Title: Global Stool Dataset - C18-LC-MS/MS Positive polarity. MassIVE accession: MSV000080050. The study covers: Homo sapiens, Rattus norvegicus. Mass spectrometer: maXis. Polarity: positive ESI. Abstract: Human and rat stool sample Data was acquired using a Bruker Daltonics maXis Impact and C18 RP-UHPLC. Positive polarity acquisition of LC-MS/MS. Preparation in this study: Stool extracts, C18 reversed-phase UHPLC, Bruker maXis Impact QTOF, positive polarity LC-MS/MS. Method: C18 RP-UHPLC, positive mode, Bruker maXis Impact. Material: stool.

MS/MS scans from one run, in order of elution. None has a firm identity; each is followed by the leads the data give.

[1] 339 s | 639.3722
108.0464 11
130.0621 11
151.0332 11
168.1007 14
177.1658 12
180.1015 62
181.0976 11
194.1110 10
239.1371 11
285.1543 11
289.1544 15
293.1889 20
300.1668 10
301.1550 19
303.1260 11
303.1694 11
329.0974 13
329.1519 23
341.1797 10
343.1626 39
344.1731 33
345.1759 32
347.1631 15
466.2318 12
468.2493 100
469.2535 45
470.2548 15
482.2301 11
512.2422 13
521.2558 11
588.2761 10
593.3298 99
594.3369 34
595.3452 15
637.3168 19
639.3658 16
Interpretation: C35H51N4O7+; most likely C35H50N4O7 as [M+H]+. No structure assigned. Class: Tetrapyrroles and derivatives.
Peaks: 168.1007 C9H14NO2+ | 285.1543 C12H21N4O4+ | 289.1544 C16H21N2O3+ | 293.1889 C21H25O+ | 300.1668 C14H24N2O5+• | 303.1694 C17H23N2O3+ | 329.1519 C23H21O2+ | 341.1797 C15H25N4O5+ | 345.1759 C14H25N4O6+ | 347.1631 C23H23O3+ | 466.2318 C26H32N3O5+ | 468.2493 C28H36O6+• | 593.3298 C33H45N4O6+ | 594.3369 C33H46N4O6+• | 595.3452 C33H47N4O6+ | 639.3658 precursor

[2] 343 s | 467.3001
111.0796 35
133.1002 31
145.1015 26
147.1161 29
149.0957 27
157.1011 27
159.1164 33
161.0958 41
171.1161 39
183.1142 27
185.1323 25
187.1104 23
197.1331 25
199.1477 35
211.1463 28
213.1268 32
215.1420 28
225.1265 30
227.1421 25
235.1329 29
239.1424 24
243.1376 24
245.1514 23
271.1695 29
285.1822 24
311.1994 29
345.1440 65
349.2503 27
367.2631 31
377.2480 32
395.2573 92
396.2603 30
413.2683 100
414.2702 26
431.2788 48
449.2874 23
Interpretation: Losses from the precursor: 2 H2O to 431.2788, 3 H2O to 413.2683. Fragments with one fitting formula: 171.1161 C13H15+, 159.1164 C12H15+, 157.1011 C12H13+, 149.0957 C10H13O+, 147.1161 C11H15+, 133.1002 C10H13+, 111.0796 C7H11O+.

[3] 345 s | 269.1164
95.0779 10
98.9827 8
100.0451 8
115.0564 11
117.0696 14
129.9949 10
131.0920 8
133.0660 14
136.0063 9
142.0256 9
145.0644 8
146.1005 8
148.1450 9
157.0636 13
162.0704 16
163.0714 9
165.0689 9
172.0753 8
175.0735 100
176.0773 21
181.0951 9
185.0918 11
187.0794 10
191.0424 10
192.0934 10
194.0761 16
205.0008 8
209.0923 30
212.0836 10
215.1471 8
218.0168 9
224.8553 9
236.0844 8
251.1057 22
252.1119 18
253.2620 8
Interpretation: C17H17O3+; most likely C17H16O3 as [M+H]+. No structure assigned. Some main peaks are unassigned, so the spectrum may be mixed.

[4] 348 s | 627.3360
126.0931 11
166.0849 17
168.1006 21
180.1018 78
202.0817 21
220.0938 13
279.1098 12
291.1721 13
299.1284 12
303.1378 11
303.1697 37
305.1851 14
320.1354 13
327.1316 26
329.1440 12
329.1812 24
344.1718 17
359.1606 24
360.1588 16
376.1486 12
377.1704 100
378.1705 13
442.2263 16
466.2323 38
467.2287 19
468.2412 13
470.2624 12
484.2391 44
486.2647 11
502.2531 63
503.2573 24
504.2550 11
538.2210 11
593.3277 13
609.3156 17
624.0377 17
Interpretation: Tentative composition C33H47N4O8+. A better scan would help confirm this.
Peaks: 166.0849 C9H12NO2+ | 168.1006 C9H14NO2+ | 202.0817 C7H12N3O4+ | 279.1098 C14H17NO5+• | 291.1721 C19H21N3+• | 299.1284 C19H15N4+ | 303.1378 C21H19O2+ | 303.1697 C17H23N2O3+ | 305.1851 C17H25N2O3+ | 320.1354 C16H20N2O5+• | 327.1316 C18H19N2O4+ | 329.1440 C13H21N4O6+ | 329.1812 C14H25N4O5+ | 344.1718 C19H24N2O4+• | 359.1606 C22H21N3O2+• | 360.1588 C23H22NO3+ | 376.1486 C18H22N3O6+ | 377.1704 C19H25N2O6+ | 466.2323 C26H32N3O5+ | 470.2624 C26H36N3O5+ | 502.2531 C26H36N3O7+

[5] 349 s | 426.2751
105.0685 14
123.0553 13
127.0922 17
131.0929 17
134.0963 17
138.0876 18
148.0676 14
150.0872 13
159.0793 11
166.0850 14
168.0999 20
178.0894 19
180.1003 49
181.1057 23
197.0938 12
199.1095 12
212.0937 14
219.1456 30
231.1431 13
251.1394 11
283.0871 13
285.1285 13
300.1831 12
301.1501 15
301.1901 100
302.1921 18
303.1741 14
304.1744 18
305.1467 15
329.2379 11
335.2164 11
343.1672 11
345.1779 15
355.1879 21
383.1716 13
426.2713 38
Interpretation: Fragments with one fitting formula: 134.0963 C9H12N+, 123.0553 C6H7N2O+.

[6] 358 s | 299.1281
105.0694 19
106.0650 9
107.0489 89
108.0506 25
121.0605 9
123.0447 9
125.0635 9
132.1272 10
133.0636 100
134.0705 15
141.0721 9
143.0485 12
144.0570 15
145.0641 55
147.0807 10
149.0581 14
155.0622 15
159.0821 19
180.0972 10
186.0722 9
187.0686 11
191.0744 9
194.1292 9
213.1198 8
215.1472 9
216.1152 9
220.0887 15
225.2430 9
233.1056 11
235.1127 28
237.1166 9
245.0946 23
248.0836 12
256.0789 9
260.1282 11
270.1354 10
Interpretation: Tentative composition C18H19O4+. A better scan would help confirm this.
Peaks: 105.0694 C8H9+ | 107.0489 C7H7O+ | 133.0636 C9H9O+ | 143.0485 C10H7O+ | 144.0570 C10H8O+• | 145.0641 C10H9O+ | 147.0807 C10H11O+ | 245.0946 C18H13O+
Chance of each structure for C18H18O4 [M+H]+: Enterolactone, O=C1OCC(Cc2cccc(O)c2)C1Cc1cccc(O)c1 0.23 | 3,4-bis[(4-hydroxyphenyl)methyl]oxolan-2-one, O=C1OCC(Cc2ccc(O)cc2)C1Cc1ccc(O)cc1 0.03 | other 0.74

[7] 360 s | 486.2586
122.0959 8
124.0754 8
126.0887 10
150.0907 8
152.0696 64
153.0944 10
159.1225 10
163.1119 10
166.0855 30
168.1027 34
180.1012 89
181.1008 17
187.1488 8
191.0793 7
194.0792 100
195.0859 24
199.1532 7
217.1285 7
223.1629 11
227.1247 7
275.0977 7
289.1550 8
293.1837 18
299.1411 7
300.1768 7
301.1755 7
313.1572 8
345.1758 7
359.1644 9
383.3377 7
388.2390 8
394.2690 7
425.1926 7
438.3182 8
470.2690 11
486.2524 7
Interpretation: C26H36N3O6+; most likely C26H35N3O6 as [M+H]+. No structure assigned.
Peaks: 122.0959 C8H12N+ | 124.0754 C7H10NO+ | 150.0907 C9H12NO+ | 152.0696 C8H10NO2+ | 163.1119 C11H15O+ | 166.0855 C9H12NO2+ | 181.1008 C14H13+ | 195.0859 C7H15O6+ | 301.1755 C14H25N2O5+ | 313.1572 C23H21O+ | 486.2524 precursor
Chance of each structure for C26H35N3O6 [M+H]+: CCC1C(=O)NC(Cc2[nH]c(Cc3[nH]c(C=O)c(C)c3CCC(=O)O)c(CCC(=O)O)c2C)C1C (in silico) 0.12 | other 0.88

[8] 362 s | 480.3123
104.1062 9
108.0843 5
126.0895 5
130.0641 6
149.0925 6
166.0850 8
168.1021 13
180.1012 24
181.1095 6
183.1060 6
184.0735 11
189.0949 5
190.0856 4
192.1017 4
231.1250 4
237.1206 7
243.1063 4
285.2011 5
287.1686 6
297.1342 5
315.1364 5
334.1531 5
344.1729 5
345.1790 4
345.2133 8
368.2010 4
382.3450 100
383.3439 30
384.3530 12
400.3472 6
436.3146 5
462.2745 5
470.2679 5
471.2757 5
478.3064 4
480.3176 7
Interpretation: Tentative composition C27H46NO4S+. A better scan would help confirm this.
Peaks: 104.1062 C5H14NO+ | 130.0641 C9H8N+ | 166.0850 C9H12NO2+ | 168.1021 C9H14NO2+ | 190.0856 C11H12NO2+ | 192.1017 C11H14NO2+ | 382.3450 C27H44N+ | 480.3176 precursor

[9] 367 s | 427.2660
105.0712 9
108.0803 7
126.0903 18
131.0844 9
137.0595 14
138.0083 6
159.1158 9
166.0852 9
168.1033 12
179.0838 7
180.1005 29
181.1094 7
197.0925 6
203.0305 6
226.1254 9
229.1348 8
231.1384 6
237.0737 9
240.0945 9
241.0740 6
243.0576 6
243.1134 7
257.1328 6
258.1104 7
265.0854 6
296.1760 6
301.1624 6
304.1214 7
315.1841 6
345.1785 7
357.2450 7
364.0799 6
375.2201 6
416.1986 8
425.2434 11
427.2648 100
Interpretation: Fragments with one fitting formula: 159.1158 C12H15+, 137.0595 C8H9O2+, 108.0803 C7H10N+.

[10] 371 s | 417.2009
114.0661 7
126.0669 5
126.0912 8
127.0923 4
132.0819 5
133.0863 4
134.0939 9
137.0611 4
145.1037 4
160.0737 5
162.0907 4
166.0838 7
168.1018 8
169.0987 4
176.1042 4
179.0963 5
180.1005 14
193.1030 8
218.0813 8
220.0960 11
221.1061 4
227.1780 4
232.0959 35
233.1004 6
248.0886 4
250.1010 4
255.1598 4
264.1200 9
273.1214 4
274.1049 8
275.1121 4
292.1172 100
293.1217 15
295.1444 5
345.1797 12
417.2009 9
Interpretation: Fragments with one fitting formula: 168.1018 C9H14NO2+, 126.0912 C7H12NO+, 114.0661 C4H8N3O+.

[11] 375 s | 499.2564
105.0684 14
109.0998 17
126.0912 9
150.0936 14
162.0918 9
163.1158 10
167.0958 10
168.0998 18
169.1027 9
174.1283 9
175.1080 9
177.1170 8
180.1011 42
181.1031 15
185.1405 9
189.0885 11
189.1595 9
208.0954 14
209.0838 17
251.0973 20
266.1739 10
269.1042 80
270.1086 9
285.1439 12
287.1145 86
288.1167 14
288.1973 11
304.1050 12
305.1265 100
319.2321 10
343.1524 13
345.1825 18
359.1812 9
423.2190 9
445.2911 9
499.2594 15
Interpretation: Fragments with one fitting formula: 126.0912 C7H12NO+.

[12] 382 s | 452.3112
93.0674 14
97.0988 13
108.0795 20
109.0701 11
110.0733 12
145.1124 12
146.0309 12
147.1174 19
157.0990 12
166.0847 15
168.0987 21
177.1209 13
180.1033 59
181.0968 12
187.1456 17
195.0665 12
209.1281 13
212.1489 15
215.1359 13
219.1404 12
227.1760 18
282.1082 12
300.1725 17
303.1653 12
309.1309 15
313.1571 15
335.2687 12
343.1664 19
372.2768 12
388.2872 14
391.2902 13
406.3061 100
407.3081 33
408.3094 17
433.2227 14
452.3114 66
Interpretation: Tentative composition C24H42N3O5+. A better scan would help confirm this.

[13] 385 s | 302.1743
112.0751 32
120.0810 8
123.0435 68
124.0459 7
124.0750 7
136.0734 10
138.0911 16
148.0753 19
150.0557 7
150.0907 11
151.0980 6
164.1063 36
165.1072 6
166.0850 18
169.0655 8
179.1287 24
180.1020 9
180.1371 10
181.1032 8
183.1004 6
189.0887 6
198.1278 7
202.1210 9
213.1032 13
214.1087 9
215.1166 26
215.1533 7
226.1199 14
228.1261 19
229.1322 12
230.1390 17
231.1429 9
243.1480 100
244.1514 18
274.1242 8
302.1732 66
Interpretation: Composition C18H24NO3+; not identified further. A better scan would help confirm this.

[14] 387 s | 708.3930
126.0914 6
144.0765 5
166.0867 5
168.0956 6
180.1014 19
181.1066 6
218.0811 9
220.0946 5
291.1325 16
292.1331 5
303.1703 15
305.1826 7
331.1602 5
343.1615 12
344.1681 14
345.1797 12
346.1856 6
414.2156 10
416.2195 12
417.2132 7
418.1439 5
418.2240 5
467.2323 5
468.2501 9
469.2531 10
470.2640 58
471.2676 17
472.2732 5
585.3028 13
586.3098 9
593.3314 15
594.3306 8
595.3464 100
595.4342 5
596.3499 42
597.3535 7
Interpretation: Fragments with one fitting formula: 144.0765 C5H10N3O2+, 126.0914 C7H12NO+.

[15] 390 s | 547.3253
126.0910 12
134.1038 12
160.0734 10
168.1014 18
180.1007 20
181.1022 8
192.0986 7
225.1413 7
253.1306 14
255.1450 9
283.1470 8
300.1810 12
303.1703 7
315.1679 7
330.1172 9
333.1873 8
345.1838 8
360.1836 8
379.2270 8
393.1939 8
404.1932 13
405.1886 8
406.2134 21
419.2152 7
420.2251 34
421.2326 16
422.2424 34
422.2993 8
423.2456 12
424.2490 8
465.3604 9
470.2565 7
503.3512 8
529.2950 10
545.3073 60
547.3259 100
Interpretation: Fragments with one fitting formula: 168.1014 C9H14NO2+, 126.0910 C7H12NO+.

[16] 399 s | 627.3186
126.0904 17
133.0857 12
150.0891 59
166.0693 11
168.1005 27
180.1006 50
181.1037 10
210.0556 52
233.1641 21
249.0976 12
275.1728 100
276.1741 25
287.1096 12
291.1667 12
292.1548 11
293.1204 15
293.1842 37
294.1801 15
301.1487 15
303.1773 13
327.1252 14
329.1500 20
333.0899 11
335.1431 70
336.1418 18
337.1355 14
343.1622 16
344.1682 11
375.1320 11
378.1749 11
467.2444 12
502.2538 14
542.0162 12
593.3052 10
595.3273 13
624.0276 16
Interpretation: C33H47N4O6S+; most likely C33H46N4O6S as [M+H]+. No structure assigned. A better scan would help confirm this.
Peaks: 126.0904 C7H12NO+ | 150.0891 C7H10N4+• | 168.1005 C9H14NO2+ | 233.1641 C14H21N2O+ | 249.0976 C11H13N4O3+ | 287.1096 C17H19O2S+ | 293.1204 C16H21O3S+ | 293.1842 C16H25N2O3+ | 294.1801 C15H24N3O3+ | 301.1487 C12H21N4O5+ | 303.1773 C19H27OS+ | 329.1500 C21H19N3O+• | 335.1431 C20H21N3S+• | 337.1355 C20H21N2OS+ | 343.1622 C11H27N4O6S+ | 344.1682 C14H24N4O6+• | 378.1749 C23H26N2OS+•
